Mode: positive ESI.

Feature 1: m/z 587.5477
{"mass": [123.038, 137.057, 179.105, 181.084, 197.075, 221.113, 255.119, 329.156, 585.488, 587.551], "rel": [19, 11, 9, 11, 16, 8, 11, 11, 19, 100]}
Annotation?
Ion formula probably C36H72N2NaO2+. This ion alone may not settle the call. Observed at 12.1 min.

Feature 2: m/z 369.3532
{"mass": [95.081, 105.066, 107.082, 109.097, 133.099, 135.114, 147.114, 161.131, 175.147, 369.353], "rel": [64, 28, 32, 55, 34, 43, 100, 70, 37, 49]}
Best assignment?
Composition C27H45+; not identified further. This scan alone may not settle the call. Some main peaks are unassigned, so the spectrum may be mixed. Observed at 12.5 min.

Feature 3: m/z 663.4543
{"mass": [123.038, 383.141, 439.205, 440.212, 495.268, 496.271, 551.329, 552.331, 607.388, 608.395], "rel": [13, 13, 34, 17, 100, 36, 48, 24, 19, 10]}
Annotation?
[M+H]+ of C42H63O4P; best candidate, uncertain: Tris(2,4-di-tert-butylphenyl)phosphate, CC(C)(C)c1ccc(OP(=O)(Oc2ccc(C(C)(C)C)cc2C(C)(C)C)Oc2ccc(C(C)(C)C)cc2C(C)(C)C)c(C(C)(C)C)c1. Observed at 13.7 min.
Structure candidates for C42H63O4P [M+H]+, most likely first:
- Tris(2,4-di-tert-butylphenyl)phosphate, CC(C)(C)c1ccc(OP(=O)(Oc2ccc(C(C)(C)C)cc2C(C)(C)C)Oc2ccc(C(C)(C)C)cc2C(C)(C)C)c(C(C)(C)C)c1 0.52
- something else 0.48
Annotated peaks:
- 607.388 = C38H56O4P+ (C4H8 lost)
- 551.329 = C34H48O4P+
- 495.268 = C30H40O4P+
- 439.205 = C26H32O4P+
- 383.141 = C22H24O4P+

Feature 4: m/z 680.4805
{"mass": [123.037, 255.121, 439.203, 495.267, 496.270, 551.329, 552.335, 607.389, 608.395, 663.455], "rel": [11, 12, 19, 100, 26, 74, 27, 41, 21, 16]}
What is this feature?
Likely Tris(2,4-di-tert-butylphenyl)phosphate, CC(C)(C)c1ccc(OP(=O)(Oc2ccc(C(C)(C)C)cc2C(C)(C)C)Oc2ccc(C(C)(C)C)cc2C(C)(C)C)c(C(C)(C)C)c1 or a close isomer (C42H63O4P, [M+NH4]+). Observed at 13.7 min.
Structure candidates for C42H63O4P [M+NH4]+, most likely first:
- Tris(2,4-di-tert-butylphenyl)phosphate, CC(C)(C)c1ccc(OP(=O)(Oc2ccc(C(C)(C)C)cc2C(C)(C)C)Oc2ccc(C(C)(C)C)cc2C(C)(C)C)c(C(C)(C)C)c1 0.38
- something else 0.62
Annotated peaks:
- 663.455 = C42H64O4P+ (NH3 lost)
- 608.395 = C38H57O4P+•
- 607.389 = C38H56O4P+ (C4H11N lost)
- 552.335 = C34H49O4P+•
- 551.329 = C34H48O4P+
- 495.267 = C30H40O4P+
- 439.203 = C26H32O4P+

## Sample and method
Source: Homo sapiens
Acquired on: maXis
Extract: ethyl acetate and methanol
Material: sputum
Method: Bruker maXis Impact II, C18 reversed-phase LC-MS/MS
Clinical group: cystic fibrosis
Title: Longitudinal CF Sputum Samples
